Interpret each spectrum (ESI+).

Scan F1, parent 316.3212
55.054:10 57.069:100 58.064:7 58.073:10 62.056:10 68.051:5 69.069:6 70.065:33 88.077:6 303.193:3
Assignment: [M+H]+ of C19H41NO2; a weak lead is 2-[2-hydroxyethyl(pentadecyl)amino]ethanol, CCCCCCCCCCCCCCCN(CCO)CCO or something close to it. Likely class: Organonitrogen compounds. RT = 2.3 min.
Peaks: m/z 55.054 C4H7+; m/z 57.069 C4H9+; m/z 58.064 C3H8N+; m/z 68.051 C4H6N+; m/z 69.069 C5H9+; m/z 70.065 C4H8N+
Candidates for C19H41NO2 [M+H]+, with the chance of each: 2-[2-hydroxyethyl(pentadecyl)amino]ethanol, CCCCCCCCCCCCCCCN(CCO)CCO: 0.55; other: 0.45

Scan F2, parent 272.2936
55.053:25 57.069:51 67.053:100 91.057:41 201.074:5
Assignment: Tentative composition C17H38NO+. RT = 2.4 min.
Peaks: m/z 55.053 C4H7+; m/z 57.069 C4H9+; m/z 67.053 C5H7+

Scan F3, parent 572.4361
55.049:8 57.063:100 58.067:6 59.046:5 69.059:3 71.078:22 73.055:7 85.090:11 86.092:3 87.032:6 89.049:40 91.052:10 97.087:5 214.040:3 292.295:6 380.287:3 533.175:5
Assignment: The ion is C28H62NO10+. A better scan would help confirm this. Much of the strong signal is not assigned to this ion. RT = 2.4 min

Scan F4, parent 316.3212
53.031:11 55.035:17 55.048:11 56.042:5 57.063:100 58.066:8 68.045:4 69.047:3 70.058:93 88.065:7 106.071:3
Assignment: The ion is C19H42NO2+. A better scan would help confirm this. Much of the strong signal is not assigned to this ion. RT = 2.4 min

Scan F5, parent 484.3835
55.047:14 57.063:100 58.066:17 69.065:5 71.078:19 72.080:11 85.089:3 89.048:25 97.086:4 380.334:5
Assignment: Tentative composition C24H54NO8+. A better scan would help confirm this. Much of the strong signal is not assigned to this ion. RT = 2.4 min

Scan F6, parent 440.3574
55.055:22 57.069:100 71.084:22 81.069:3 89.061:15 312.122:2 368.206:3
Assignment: [M+NH4]+ of C22H46O7; a weak lead is CCCCCCCCCCOCCOCCOCCOCCOCCOCCO or something close to it. Likely class: Organooxygen compounds. RT = 2.4 min.
Peaks: m/z 55.055 C4H7+; m/z 57.069 C4H9+; m/z 71.084 C5H11+; m/z 89.061 C4H9O2+
Candidates for C22H46O7 [M+NH4]+, with the chance of each: CCCCCCCCCCOCCOCCOCCOCCOCCOCCO: 0.50; other: 0.50

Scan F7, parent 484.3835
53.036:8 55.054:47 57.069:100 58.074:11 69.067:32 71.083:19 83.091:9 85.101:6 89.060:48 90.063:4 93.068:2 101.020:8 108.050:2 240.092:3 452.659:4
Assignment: [M+NH4]+ of C24H50O8; a weak lead is CCCCCCCCCCOCCOCCOCCOCCOCCOCCOCCO or something close to it. Likely class: Organooxygen compounds. A better scan would help confirm this. RT = 2.4 min.
Peaks: m/z 55.054 C4H7+; m/z 57.069 C4H9+; m/z 85.101 C6H13+; m/z 89.060 C4H9O2+
Candidates for C24H50O8 [M+NH4]+, with the chance of each: CCCCCCCCCCOCCOCCOCCOCCOCCOCCOCCO: 0.54; CC(C)CCCCCCCOCCOCCOCCOCCOCCOCCOCCO: 0.03; other: 0.43

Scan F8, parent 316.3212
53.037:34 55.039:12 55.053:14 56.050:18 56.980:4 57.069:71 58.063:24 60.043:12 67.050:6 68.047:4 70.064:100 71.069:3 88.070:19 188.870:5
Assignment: [M+H]+ of C19H41NO2; a weak lead is 2-[2-hydroxyethyl(pentadecyl)amino]ethanol, CCCCCCCCCCCCCCCN(CCO)CCO or something close to it. Likely class: Organonitrogen compounds. RT = 2.4 min.
Peaks: m/z 53.037 C4H5+; m/z 55.053 C4H7+; m/z 56.050 C3H6N+; m/z 57.069 C4H9+; m/z 60.043 C2H6NO+; m/z 70.064 C4H8N+
Candidates for C19H41NO2 [M+H]+, with the chance of each: 2-[2-hydroxyethyl(pentadecyl)amino]ethanol, CCCCCCCCCCCCCCCN(CCO)CCO: 0.52; other: 0.48

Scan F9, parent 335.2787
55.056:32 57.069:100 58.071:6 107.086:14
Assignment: Tentative composition C18H39O5+. RT = 2.4 min.
Peaks: m/z 57.069 C4H9+; m/z 107.086 C8H11+
Candidates for C18H38O5 [M+H]+, with the chance of each: 2-[2-[2-(2-decoxyethoxy)ethoxy]ethoxy]ethanol, CCCCCCCCCCOCCOCCOCCOCCO: 0.15; other: 0.85

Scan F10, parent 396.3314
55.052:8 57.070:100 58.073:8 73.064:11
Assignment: Tentative composition C20H46NO6+. RT = 2.4 min.
Peaks: m/z 55.052 C4H7+; m/z 57.070 C4H9+; m/z 73.064 C4H9O+
Candidates for C20H42O6 [M+NH4]+, with the chance of each: CCCCCCOCCOCCOCCOCCOCCOCCCC: 0.06; 2-[2-[2-[2-(2-decoxyethoxy)ethoxy]ethoxy]ethoxy]ethanol, CCCCCCCCCCOCCOCCOCCOCCOCCO: 0.05; CCCCC(CC)COCCOCCOCCOCCOCCOCC (in silico): 0.05; CCCCCCCCOCCOCCOCCOCCOCCOCC: 0.03; other: 0.81

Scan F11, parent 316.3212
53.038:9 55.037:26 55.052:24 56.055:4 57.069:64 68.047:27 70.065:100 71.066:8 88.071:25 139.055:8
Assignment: The ion is C19H42NO2+. Likely class: Fatty Acyls. A better scan would help confirm this. RT = 2.4 min.
Peaks: m/z 53.038 C4H5+; m/z 57.069 C4H9+

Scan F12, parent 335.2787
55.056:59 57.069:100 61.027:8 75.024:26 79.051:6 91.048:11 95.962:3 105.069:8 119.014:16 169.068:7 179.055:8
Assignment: Ion C18H39O5+, likely [M+H]+ of C18H38O5; structure open. Likely class: Organooxygen compounds. A better scan would help confirm this. RT = 2.5 min.
Peaks: m/z 57.069 C4H9+; m/z 61.027 C2H5O2+; m/z 105.069 C8H9+
Candidates for C18H38O5 [M+H]+, with the chance of each: 2-[2-[2-(2-decoxyethoxy)ethoxy]ethoxy]ethanol, CCCCCCCCCCOCCOCCOCCOCCO: 0.42; 2-[2-[2-[2-(3-methylnonoxy)ethoxy]ethoxy]ethoxy]ethanol, CCCCCCC(C)CCOCCOCCOCCOCCO: 0.05; other: 0.53

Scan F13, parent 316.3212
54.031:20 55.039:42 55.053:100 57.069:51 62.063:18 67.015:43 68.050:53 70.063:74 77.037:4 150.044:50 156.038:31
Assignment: Tentative composition C19H42NO2+. Much of the strong signal is not assigned to this ion. RT = 2.5 min

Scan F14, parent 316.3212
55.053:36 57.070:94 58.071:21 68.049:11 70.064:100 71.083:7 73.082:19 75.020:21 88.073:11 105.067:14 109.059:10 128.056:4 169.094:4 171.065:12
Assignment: The ion is C19H42NO2+. Likely class: Fatty Acyls. A better scan would help confirm this. RT = 2.5 min.
Peaks: m/z 55.053 C4H7+; m/z 57.070 C4H9+

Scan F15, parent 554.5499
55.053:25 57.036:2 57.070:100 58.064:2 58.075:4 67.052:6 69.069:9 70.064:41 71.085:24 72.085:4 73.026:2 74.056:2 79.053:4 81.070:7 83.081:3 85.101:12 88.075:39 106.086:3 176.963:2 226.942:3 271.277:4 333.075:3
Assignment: Tentative composition C35H72NO3+. RT = 2.5 min.
Peaks: m/z 55.053 C4H7+; m/z 57.070 C4H9+; m/z 69.069 C5H9+; m/z 71.085 C5H11+; m/z 81.070 C6H9+; m/z 85.101 C6H13+

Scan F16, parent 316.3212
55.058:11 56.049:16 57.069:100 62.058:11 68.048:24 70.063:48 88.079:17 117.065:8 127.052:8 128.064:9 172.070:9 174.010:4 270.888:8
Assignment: The ion is C19H42NO2+. Likely class: Fatty Acyls. A better scan would help confirm this. RT = 2.5 min.
Peaks: m/z 57.069 C4H9+

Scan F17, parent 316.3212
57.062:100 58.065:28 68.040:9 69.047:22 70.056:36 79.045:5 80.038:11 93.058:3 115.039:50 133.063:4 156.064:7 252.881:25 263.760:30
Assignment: The ion is C19H42NO2+. A better scan would help confirm this. Much of the strong signal is not assigned to this ion. RT = 2.5 min

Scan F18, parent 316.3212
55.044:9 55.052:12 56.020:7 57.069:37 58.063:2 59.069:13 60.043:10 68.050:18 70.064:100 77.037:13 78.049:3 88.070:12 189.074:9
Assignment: [M+H]+ of C19H41NO2; a weak lead is 2-[2-hydroxyethyl(pentadecyl)amino]ethanol, CCCCCCCCCCCCCCCN(CCO)CCO or something close to it. Likely class: Organonitrogen compounds. RT = 2.5 min.
Peaks: m/z 57.069 C4H9+; m/z 60.043 C2H6NO+; m/z 68.050 C4H6N+; m/z 70.064 C4H8N+
Candidates for C19H41NO2 [M+H]+, with the chance of each: 2-[2-hydroxyethyl(pentadecyl)amino]ethanol, CCCCCCCCCCCCCCCN(CCO)CCO: 0.53; other: 0.47

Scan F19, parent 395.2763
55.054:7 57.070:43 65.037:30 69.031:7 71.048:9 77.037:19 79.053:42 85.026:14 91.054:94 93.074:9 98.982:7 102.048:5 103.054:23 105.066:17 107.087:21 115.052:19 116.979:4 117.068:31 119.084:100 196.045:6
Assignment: Tentative composition C23H39O5+. A better scan would help confirm this. RT = 2.5 min.
Peaks: m/z 55.054 C4H7+; m/z 57.070 C4H9+; m/z 71.048 C4H7O+; m/z 77.037 C6H5+; m/z 79.053 C6H7+; m/z 85.026 C4H5O2+; m/z 91.054 C7H7+; m/z 103.054 C8H7+; m/z 107.087 C8H11+; m/z 117.068 C9H9+; m/z 119.084 C9H11+
Candidates for C23H38O5 [M+H]+, with the chance of each: Gemeprost, CCCCC(C)(C)C(O)C=CC1C(O)CC(=O)C1CCCCC=CC(=O)OC: 0.26; other: 0.74

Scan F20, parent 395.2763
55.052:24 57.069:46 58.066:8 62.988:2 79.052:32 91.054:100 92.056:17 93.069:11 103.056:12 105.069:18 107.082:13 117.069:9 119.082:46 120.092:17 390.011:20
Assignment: Ion C23H39O5+, likely [M+H]+ of C23H38O5; structure open. A better scan would help confirm this. RT = 2.5 min.
Peaks: m/z 57.069 C4H9+; m/z 91.054 C7H7+; m/z 93.069 C7H9+; m/z 105.069 C8H9+; m/z 117.069 C9H9+
Candidates for C23H38O5 [M+H]+, with the chance of each: Gemeprost, CCCCC(C)(C)C(O)C=CC1C(O)CC(=O)C1CCCCC=CC(=O)OC: 0.18; other: 0.82

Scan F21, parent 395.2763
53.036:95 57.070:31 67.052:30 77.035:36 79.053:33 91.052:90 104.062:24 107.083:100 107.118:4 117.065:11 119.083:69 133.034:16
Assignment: Tentative composition C23H39O5+. A better scan would help confirm this. Much of the strong signal is not assigned to this ion. RT = 2.5 min

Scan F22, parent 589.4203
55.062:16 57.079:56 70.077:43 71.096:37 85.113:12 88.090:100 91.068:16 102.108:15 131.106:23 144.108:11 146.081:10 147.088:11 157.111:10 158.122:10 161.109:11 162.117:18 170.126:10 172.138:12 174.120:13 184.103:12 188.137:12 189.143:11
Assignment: Small ions: 146.081 C6H12NO3+. RT = 2.6 min

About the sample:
Sample origin: Antarctic bacteria
Mass spectrometer: Agilent QTOF
Medium: ES
Study: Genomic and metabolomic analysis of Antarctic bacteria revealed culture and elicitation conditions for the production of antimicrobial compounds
Keywords: Metabolome, Antarctic, Bacteria
Repository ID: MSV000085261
